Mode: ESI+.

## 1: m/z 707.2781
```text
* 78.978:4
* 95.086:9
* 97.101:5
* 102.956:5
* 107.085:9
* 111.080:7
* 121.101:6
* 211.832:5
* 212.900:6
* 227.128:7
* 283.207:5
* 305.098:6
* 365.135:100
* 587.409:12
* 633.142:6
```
Ion formula probably C40H44NaO10+. A better scan would help confirm this. RT = 370 s.
Peak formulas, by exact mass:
  78.978 C2NaO2+
  95.086 C7H11+
  97.101 C7H13+
  107.085 C8H11+
  111.080 C7H11O+
  227.128 C12H19O4+
  305.098 C14H18NaO6+
  365.135 C20H22NaO5+

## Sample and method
Species named by the depositors: Homo sapiens
Acquired on: Q Exactive
Sample: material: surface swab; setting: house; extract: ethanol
Title: Homechem LCMS data
